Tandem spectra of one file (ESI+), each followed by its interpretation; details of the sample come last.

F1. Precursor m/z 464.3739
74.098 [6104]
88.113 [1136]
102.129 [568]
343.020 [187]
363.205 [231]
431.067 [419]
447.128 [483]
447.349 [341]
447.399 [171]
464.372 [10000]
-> Ion formula probably C28H50NO4+. This scan alone may not settle the call. It comes off at 11.5 min.

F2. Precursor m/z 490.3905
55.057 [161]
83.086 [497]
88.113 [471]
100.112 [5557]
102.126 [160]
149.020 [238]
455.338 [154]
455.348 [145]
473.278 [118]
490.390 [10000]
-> Ion formula probably C30H52NO4+. Confidence 0.87. It comes off at 11.5 min.
Fragment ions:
  490.390 C30H52NO4+ precursor
  100.112 C6H14N+
  88.113 C5H14N+
  83.086 C6H11+

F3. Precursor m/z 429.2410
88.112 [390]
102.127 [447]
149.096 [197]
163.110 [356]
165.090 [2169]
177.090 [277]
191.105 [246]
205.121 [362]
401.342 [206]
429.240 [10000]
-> By mass alone: 102.127 C6H16N+, 88.112 C5H14N+. It comes off at 11.8 min.

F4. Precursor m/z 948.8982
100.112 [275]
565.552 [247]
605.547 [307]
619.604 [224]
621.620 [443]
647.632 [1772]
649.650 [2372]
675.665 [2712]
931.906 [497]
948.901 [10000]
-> Ion formula probably C60H118NO6+. It comes off at 12.0 min.
Fragment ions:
  948.901 C60H118NO6+ precursor
  675.665 C45H87O3+
  649.650 C43H85O3+
  647.632 C43H83O3+
  621.620 C41H81O3+
  619.604 C41H79O3+
  605.547 C39H73O4+
  565.552 C37H73O3+

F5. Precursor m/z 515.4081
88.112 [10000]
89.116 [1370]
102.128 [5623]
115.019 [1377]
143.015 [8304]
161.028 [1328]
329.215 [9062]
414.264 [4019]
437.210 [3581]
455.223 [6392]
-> By mass alone: 102.128 C6H16N+, 88.112 C5H14N+. It comes off at 12.4 min.

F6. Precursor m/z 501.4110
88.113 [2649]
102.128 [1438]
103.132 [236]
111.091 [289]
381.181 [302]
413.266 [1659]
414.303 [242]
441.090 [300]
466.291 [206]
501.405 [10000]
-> By mass alone: 111.091 C6H11N2+, 102.128 C6H16N+, 88.113 C5H14N+. It comes off at 13.1 min.

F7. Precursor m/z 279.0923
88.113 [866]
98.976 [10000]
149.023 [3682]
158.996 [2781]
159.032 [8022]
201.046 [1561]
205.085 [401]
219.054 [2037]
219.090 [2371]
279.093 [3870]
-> Reads as metal adduct ion. Confidence 0.62. It comes off at 13.8 min.

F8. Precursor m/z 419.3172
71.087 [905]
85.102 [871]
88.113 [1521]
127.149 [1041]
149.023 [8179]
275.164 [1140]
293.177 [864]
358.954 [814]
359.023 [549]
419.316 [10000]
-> Likely formula C26H42O4 ([M+H]+, ion C26H43O4+). This scan alone may not settle the call. Confidence 0.82. It comes off at 13.9 min.
Fragment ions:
  419.316 C26H43O4+ precursor
  293.177 C17H25O4+
  275.164 C17H23O3+
  149.023 C8H5O3+
  127.149 C9H19+
  85.102 C6H13+
Candidates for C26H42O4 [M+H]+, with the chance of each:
  Diisononyl phthalate, CC(C)CCCCCCOC(=O)c1ccccc1C(=O)OCCCCCCC(C)C 30%
  Bis(3,5,5-trimethylhexyl) phthalate, CC(CCOC(=O)c1ccccc1C(=O)OCCC(C)CC(C)(C)C)CC(C)(C)C 7%
  Dinonyl phthalate, CCCCCCCCCOC(=O)c1ccccc1C(=O)OCCCCCCCCC 3%
  bis(4,6-dimethylheptyl) benzene-1,2-dicarboxylate, CC(C)CC(C)CCCOC(=O)c1ccccc1C(=O)OCCCC(C)CC(C)C 3%
  none of these 57%

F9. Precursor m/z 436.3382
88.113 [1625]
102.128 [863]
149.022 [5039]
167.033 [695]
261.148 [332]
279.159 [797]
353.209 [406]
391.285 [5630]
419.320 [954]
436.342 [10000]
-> By mass alone: 102.128 C6H16N+, 88.113 C5H14N+. It comes off at 14.8 min.

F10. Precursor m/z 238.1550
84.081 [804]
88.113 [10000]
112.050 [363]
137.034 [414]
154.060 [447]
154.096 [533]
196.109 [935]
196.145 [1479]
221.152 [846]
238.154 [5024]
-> Formula candidates: C12H20N3O2+ (score 0.48, explains 78%). Precursor loses C2H2O to 196.145. By mass alone: 88.113 C5H14N+, 84.081 C5H10N+. It comes off at 14.8 min.

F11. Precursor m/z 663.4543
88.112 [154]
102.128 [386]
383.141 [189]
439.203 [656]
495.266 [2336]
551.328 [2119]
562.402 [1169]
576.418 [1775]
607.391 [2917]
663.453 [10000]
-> Tentatively Tris(2,4-di-tert-butylphenyl)phosphate, CC(C)(C)c1ccc(OP(=O)(Oc2ccc(C(C)(C)C)cc2C(C)(C)C)Oc2ccc(C(C)(C)C)cc2C(C)(C)C)c(C(C)(C)C)c1 or a related isomer (C42H63O4P, [M+H]+). This scan alone may not settle the call. Confidence 0.65. It comes off at 15.1 min.
Fragment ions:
  663.453 C42H64O4P+ precursor
  607.391 C38H56O4P+
  551.328 C34H48O4P+
  495.266 C30H40O4P+
  439.203 C26H32O4P+
  383.141 C22H24O4P+
Candidates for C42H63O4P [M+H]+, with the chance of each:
  Tris(2,4-di-tert-butylphenyl)phosphate, CC(C)(C)c1ccc(OP(=O)(Oc2ccc(C(C)(C)C)cc2C(C)(C)C)Oc2ccc(C(C)(C)C)cc2C(C)(C)C)c(C(C)(C)C)c1 35%
  tris(3,5-ditert-butylphenyl) phosphate, CC(C)(C)c1cc(OP(=O)(Oc2cc(C(C)(C)C)cc(C(C)(C)C)c2)Oc2cc(C(C)(C)C)cc(C(C)(C)C)c2)cc(C(C)(C)C)c1 7%
  tris(2,5-ditert-butylphenyl) phosphate, CC(C)(C)c1ccc(C(C)(C)C)c(OP(=O)(Oc2cc(C(C)(C)C)ccc2C(C)(C)C)Oc2cc(C(C)(C)C)ccc2C(C)(C)C)c1 5%
  tris(3,4-ditert-butylphenyl) phosphate, CC(C)(C)c1ccc(OP(=O)(Oc2ccc(C(C)(C)C)c(C(C)(C)C)c2)Oc2ccc(C(C)(C)C)c(C(C)(C)C)c2)cc1C(C)(C)C 5%
  tris(2,3-ditert-butylphenyl) phosphate, CC(C)(C)c1cccc(OP(=O)(Oc2cccc(C(C)(C)C)c2C(C)(C)C)Oc2cccc(C(C)(C)C)c2C(C)(C)C)c1C(C)(C)C 4%
  none of these 44%

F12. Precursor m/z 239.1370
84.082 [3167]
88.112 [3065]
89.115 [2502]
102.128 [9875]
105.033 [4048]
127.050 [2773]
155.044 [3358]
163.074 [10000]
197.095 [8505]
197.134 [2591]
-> By mass alone: 127.050 C5H7N2O2+, 102.128 C6H16N+, 88.112 C5H14N+, 84.082 C5H10N+. Often a marker: 84.082 (lysine or pipecolate immonium); isomers are possible. It comes off at 15.5 min.

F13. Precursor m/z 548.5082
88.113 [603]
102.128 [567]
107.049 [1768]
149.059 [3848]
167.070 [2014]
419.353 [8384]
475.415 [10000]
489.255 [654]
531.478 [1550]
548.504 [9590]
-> Likely Irganox 1076, CCCCCCCCCCCCCCCCCCOC(=O)CCc1cc(C(C)(C)C)c(O)c(C(C)(C)C)c1 or a close isomer (C35H62O3, [M+NH4]+). Class: Fatty Acyls. Confidence 0.90. It comes off at 15.6 min.
Fragment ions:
  548.504 C35H66NO3+ precursor
  531.478 C35H63O3+
  475.415 C31H55O3+
  419.353 C27H47O3+
  167.070 C9H11O3+
  149.059 C9H9O2+
  107.049 C7H7O+
Candidates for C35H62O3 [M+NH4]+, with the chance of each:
  Irganox 1076, CCCCCCCCCCCCCCCCCCOC(=O)CCc1cc(C(C)(C)C)c(O)c(C(C)(C)C)c1 41%
  none of these 59%

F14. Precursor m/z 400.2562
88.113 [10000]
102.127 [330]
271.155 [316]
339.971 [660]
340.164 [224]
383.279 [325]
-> Formula candidates: C17H38NO9+ (score 0.21, explains 54%). By mass alone: 88.113 C5H14N+. It comes off at 15.7 min.

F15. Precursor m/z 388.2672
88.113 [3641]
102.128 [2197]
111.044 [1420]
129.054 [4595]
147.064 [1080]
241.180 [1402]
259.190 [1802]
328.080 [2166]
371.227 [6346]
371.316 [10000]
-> By mass alone: 102.128 C6H16N+, 88.113 C5H14N+. It comes off at 15.9 min.

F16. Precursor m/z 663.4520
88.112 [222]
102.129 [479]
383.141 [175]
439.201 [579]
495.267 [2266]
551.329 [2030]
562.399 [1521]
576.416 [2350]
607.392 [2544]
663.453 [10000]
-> By mass alone: 102.129 C6H16N+, 88.112 C5H14N+. It comes off at 16.0 min.

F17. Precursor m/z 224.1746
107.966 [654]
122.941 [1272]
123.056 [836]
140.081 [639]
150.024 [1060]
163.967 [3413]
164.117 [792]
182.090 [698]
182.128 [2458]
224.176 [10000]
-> Precursor loses C3H6 to 182.128. It comes off at 16.1 min.

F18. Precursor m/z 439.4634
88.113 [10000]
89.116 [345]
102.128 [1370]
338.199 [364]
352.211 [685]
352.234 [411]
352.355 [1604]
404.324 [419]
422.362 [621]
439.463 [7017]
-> Ion formula probably C28H59N2O+. This scan alone may not settle the call. Confidence 0.75. It comes off at 16.2 min.
Fragment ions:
  439.463 C28H59N2O+ precursor
  352.355 C23H46NO+
  102.128 C6H16N+
  88.113 C5H14N+

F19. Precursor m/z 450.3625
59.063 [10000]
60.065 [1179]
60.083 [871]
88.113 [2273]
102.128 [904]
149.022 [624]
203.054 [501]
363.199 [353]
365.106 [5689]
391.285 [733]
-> By mass alone: 102.128 C6H16N+, 88.113 C5H14N+. It comes off at 16.8 min.

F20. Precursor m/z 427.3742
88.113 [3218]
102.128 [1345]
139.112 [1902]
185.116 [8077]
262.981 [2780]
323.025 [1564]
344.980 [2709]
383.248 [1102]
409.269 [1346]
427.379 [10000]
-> By mass alone: 102.128 C6H16N+, 88.113 C5H14N+. It comes off at 17.3 min.

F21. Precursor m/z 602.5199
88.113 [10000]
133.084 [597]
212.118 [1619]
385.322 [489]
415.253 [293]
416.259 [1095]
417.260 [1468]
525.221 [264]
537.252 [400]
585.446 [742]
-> Formula candidates: C38H68NO4+ (score 0.10, explains 46%). By mass alone: 88.113 C5H14N+. It comes off at 17.4 min.

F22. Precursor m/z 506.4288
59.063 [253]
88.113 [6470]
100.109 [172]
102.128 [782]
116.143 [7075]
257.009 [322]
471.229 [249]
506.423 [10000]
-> By mass alone: 116.143 C7H18N+, 102.128 C6H16N+, 88.113 C5H14N+. It comes off at 17.7 min.

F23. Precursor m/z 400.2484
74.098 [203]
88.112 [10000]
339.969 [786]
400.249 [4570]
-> Formula candidates: C24H34NO4+ (score 0.29, explains 56%). By mass alone: 88.112 C5H14N+. It comes off at 17.8 min.

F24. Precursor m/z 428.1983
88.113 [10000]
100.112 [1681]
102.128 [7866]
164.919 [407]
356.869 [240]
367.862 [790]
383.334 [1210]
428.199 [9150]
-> Formula candidates: C26H26N3O3+ (score 0.31, explains 63%); C24H31NO4P+ (score 0.15, explains 63%). By mass alone: 102.128 C6H16N+, 100.112 C6H14N+, 88.113 C5H14N+. It comes off at 17.9 min.

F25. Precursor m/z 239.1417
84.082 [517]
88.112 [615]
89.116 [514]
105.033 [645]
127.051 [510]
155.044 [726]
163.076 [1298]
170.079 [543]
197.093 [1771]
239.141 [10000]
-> Precursor loses C3H6 to 197.093. By mass alone: 88.112 C5H14N+. It comes off at 17.9 min.

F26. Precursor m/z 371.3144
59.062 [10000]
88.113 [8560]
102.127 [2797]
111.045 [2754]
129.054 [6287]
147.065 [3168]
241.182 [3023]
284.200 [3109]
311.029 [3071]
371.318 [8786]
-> By mass alone: 102.127 C6H16N+, 88.113 C5H14N+. It comes off at 17.9 min.

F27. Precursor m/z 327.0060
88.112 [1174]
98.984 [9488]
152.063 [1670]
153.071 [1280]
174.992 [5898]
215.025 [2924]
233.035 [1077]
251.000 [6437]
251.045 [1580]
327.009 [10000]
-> Ion formula probably C9H19Cl3O4P+. It comes off at 18.0 min.

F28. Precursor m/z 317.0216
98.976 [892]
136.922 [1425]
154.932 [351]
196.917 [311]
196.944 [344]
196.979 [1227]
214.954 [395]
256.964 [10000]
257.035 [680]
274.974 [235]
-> Reads as inorganic or metal-containing ion. Confidence 0.80. It comes off at 18.0 min.

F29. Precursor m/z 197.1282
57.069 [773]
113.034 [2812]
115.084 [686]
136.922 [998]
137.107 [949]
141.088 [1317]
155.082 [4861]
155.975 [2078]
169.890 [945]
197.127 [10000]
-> Likely formula C10H16N2O2 ([M+H]+, ion C10H17N2O2+). Confidence 0.85. It comes off at 18.1 min.
Fragment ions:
  197.127 C10H17N2O2+ precursor
  155.082 C7H11N2O2+
  137.107 C8H13N2+
  113.034 C4H5N2O2+
  57.069 C4H9+
Candidates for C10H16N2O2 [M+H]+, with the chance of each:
  1,3-dipropylpyrimidine-2,4-dione, CCCn1ccc(=O)n(CCC)c1=O 17%
  1,3-di(propan-2-yl)pyrimidine-2,4-dione, CC(C)n1ccc(=O)n(C(C)C)c1=O 3%
  none of these 80%

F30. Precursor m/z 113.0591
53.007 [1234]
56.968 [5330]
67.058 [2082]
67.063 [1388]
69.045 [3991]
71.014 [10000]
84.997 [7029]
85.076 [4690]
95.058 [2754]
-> By mass alone: 71.014 C3H3O2+, 69.045 C3H5N2+. It comes off at 18.2 min.

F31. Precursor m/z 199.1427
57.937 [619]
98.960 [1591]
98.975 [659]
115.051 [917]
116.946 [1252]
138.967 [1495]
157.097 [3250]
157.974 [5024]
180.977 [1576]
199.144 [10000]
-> Unknown. It comes off at 18.4 min.

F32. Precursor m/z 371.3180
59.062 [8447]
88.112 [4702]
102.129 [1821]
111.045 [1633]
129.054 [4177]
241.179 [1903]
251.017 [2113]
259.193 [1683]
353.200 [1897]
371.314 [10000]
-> By mass alone: 111.045 C6H7O2+, 88.112 C5H14N+. It comes off at 18.4 min.

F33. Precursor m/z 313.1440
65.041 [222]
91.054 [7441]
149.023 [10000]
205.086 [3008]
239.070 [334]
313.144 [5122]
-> Likely Benzyl butyl phthalate, CCCCOC(=O)c1ccccc1C(=O)OCc1ccccc1 or a close isomer (C19H20O4, [M+H]+). Confidence 0.81. It comes off at 18.4 min.
Fragment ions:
  313.144 C19H21O4+ precursor
  205.086 C12H13O3+
  149.023 C8H5O3+
  91.054 C7H7+
Candidates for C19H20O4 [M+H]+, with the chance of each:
  Benzyl butyl phthalate, CCCCOC(=O)c1ccccc1C(=O)OCc1ccccc1 45%
  none of these 55%

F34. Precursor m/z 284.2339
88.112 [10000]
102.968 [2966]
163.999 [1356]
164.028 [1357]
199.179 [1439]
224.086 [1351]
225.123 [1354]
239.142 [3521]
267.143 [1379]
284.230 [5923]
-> By mass alone: 88.112 C5H14N+. It comes off at 18.6 min.

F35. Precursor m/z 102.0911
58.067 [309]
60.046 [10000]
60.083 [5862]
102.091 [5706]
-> Ion formula probably C5H12NO+. It comes off at 18.8 min.

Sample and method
Source: Rattus norvegicus
Method: RP LC-QTOF
Treatment: 8 weeks exercise training
Material: plasma
Strain: high responder to training (HRT)
Sex: Female
Time: 106 week of age
Title: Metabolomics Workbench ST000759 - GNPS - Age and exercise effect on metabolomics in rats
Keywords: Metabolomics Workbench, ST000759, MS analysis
